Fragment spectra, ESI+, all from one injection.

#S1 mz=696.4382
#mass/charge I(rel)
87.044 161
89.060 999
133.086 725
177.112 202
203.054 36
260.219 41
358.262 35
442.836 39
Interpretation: Likely HO-PEG15-OH, OCCOCCOCCOCCOCCOCCOCCOCCOCCOCCOCCOCCOCCOCCOCCO (C30H62O16, [M+NH4]+). Likely class: Organooxygen compounds. Estimated probability 0.89. RT = 155 s.
Chance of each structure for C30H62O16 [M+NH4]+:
  HO-PEG15-OH, OCCOCCOCCOCCOCCOCCOCCOCCOCCOCCOCCOCCOCCOCCOCCO 0.89
  not listed 0.11
Peak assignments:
  87.044: C4H7O2+
  89.060: C4H9O2+ (piece *CCOCCO)
  133.086: C6H13O3+ (piece *CCOCCOCCO)
  177.112: C8H17O4+ (piece *CCOCCOCCOCCO)

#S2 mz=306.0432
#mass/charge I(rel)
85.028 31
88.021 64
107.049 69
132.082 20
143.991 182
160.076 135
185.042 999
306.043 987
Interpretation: Likely CN(C)C(=S)SC1OC(CO)C(O)C(O)C1O (C9H17NO5S2, [M+Na]+). Estimated probability 0.75. RT = 46 s.
Chance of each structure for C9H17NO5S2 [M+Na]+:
  CN(C)C(=S)SC1OC(CO)C(O)C(O)C1O 0.75
  not listed 0.25
Peak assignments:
  88.021: C3H6NS+
  107.049: C7H7O+ (loss of C2H10NNaO4S2)
  143.991: C3H7NNaS2+ (loss of C6H10O5)
  306.043: precursor

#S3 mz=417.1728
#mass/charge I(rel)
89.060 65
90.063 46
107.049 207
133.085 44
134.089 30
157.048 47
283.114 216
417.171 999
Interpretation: Tentatively 3-Hexenylvicianoside, CCC=CCCOC1OC(COC2OCC(O)C(O)C2O)C(O)C(O)C1O or a related isomer (C17H30O10, [M+Na]+). Another ion of the same compound would help confirm this. Estimated probability 0.57. RT = 116 s.
Peak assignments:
  89.060: C4H9O2+
  107.049: C7H7O+
  133.085: C6H13O3+
  157.048: C5H10NaO4+
  283.114: C12H20NaO6+ (loss of C5H10O4)
  417.171: precursor

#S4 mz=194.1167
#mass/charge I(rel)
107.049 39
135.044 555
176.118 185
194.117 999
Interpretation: Composition C11H16NO2+; not identified further. A better scan would help confirm this. Estimated probability 0.91. RT = 99 s.
Peak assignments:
  107.049: C7H7O+ (loss of C4H9NO)
  135.044: C8H7O2+ (loss of C3H9N)
  194.117: precursor

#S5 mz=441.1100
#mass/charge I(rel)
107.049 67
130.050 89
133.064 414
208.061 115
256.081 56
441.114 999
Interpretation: Ranked ion formulas (unconfirmed): C13H21N4O13+ (100% of fragment height). Fragments with one fitting formula: 130.050 C5H8NO3+, 107.049 C7H7O+. RT = 91 s

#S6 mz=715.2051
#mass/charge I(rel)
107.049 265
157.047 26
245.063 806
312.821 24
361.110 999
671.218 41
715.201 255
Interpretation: Ranked ion formulas (unconfirmed): C29H40NaO19+ (90% of fragment height). If right, neutral C29H40O19, [M+Na]+. Assuming C29H40NaO19+: fragments: 671.218 C28H40NaO17+, 361.110 C13H22NaO10+, 245.063 C8H14NaO7+, 107.049 C7H7O+. RT = 142 s

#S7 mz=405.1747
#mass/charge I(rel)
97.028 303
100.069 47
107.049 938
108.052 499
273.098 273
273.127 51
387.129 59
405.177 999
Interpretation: Fragments with one fitting formula: 107.049 C7H7O+, 97.028 C5H5O2+. RT = 123 s

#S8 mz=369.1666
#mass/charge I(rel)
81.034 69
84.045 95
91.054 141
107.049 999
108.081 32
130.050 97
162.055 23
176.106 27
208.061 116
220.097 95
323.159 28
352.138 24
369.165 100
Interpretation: Ion C17H25N2O7+, likely [M+H]+ of C17H24N2O7; structure open. Estimated probability 0.86. RT = 88 s.
Peak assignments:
  81.034: C5H5O+
  84.045: C4H6NO+
  91.054: C7H7+
  107.049: C7H7O+
  130.050: C5H8NO3+
  208.061: C10H10NO4+ (loss of C7H15NO3)
  220.097: C12H14NO3+ (loss of C5H11NO4)
  369.165: precursor

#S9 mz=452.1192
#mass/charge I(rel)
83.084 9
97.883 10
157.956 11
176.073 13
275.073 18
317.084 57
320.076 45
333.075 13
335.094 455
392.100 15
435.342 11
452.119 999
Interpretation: Ranked ion formulas (unconfirmed): C12H28N3O11P2+ (79% of fragment height). RT = 74 s

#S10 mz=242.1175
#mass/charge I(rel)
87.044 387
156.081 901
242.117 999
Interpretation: Ion C15H16NO2+, likely [M]+ of C15H16NO2; structure open. Likely class: Pyridines and derivatives. Estimated probability 0.88. RT = 108 s.
Chance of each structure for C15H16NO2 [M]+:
  O=C(O)CCC[n+]1ccc(-c2ccccc2)cc1 (in silico) 0.22
  not listed 0.78
Peak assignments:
  87.044: C4H7O2+ (loss of C11H9N)
  156.081: C11H10N+ (loss of C4H6O2)
  242.117: precursor

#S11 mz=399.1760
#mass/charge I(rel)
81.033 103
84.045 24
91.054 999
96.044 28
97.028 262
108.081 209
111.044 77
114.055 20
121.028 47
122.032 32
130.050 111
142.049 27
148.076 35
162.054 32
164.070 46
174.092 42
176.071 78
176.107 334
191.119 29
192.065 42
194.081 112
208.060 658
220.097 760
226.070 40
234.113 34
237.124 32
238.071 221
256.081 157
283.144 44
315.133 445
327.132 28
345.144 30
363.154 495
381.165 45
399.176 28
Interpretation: Reads as metal adduct ion. Estimated probability 0.61. RT = 71 s

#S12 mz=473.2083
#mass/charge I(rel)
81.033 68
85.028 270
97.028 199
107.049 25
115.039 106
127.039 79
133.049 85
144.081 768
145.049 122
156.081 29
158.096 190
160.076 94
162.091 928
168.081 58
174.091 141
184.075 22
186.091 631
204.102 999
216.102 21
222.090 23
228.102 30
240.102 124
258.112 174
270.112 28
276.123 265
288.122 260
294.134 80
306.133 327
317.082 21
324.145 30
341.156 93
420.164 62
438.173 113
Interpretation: Fragments with one fitting formula: 158.096 C11H12N+, 144.081 C10H10N+, 127.039 C6H7O3+, 115.039 C5H7O3+, 85.028 C4H5O2+, 81.033 C5H5O+. RT = 137 s

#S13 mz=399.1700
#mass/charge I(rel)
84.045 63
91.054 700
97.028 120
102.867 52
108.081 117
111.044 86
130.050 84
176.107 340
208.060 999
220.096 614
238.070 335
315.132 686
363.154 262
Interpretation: Fragments with one fitting formula: 130.050 C5H8NO3+, 111.044 C6H7O2+, 108.081 C7H10N+, 97.028 C5H5O2+, 91.054 C7H7+, 84.045 C4H6NO+. Commonly read as 91.054 (benzyl or tropylium), though other structures fit. RT = 89 s

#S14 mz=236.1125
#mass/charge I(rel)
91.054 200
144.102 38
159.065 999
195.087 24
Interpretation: Likely triacetin, CC(=O)OCC(COC(C)=O)OC(C)=O (C9H14O6, [M+NH4]+). Estimated probability 0.88. RT = 100 s.
Chance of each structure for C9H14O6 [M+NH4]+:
  triacetin, CC(=O)OCC(COC(C)=O)OC(C)=O 0.88
  1,1-diacetyloxypropan-2-yl acetate, CC(=O)OC(C)C(OC(C)=O)OC(C)=O 0.04
  not listed 0.08
Peak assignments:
  91.054: C7H7+ (loss of C2H11NO6)
  159.065: C7H11O4+ (loss of C2H7NO2)

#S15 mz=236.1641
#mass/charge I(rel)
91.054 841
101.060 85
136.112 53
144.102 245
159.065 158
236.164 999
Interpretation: Ion C14H22NO2+, likely [M]+ of C14H22NO2; structure open. Estimated probability 0.71. RT = 89 s.
Chance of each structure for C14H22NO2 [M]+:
  C[N+](C)(CCCCC(=O)O)Cc1ccccc1 (in silico) 0.17
  not listed 0.83
Peak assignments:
  91.054: C7H7+ (loss of C7H15NO2)
  101.060: C5H9O2+ (loss of C9H13N)
  136.112: C9H14N+ (loss of C5H8O2)
  144.102: C7H14NO2+ (loss of C7H8)
  236.164: precursor

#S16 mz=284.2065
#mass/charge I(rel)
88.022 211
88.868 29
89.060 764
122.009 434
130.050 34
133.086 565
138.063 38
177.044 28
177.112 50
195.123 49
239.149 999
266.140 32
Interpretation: Ion C12H30NO6+, likely [M+NH4]+ of C12H26O6; structure open. Likely class: Organooxygen compounds. A better scan would help confirm this. Estimated probability 0.86. RT = 59 s.
Chance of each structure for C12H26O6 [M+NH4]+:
  3,6,9,12,15-Pentaoxaheptadecan-1-ol, CCOCCOCCOCCOCCOCCO 0.49
  not listed 0.51
Peak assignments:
  89.060: C4H9O2+ (loss of C8H21NO4)
  133.086: C6H13O3+ (loss of C6H17NO3)
  195.123: C8H19O5+ (loss of C4H11NO)
  239.149: C10H23O6+ (loss of C2H7N)

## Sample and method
Sample origin: Cucumis melo
Acquired on: Q Exactive
Preparation in this study: Radicles cut in three sections, extracted with 1 ml methanol, 2 h incubation, centrifuged. Q Exactive with Vanquish UHPLC, C18 Kinetex column, water/acetonitrile with 0.1% formic acid, positive mode data-dependent MS/MS.
Extract: methanol
Treatment: Bacillus subtilis eps mutant
Material: radicle section (root)
Root section: inicio
Time: 5 days after seed treatment
Project: Roots metabolome analysis bacteria
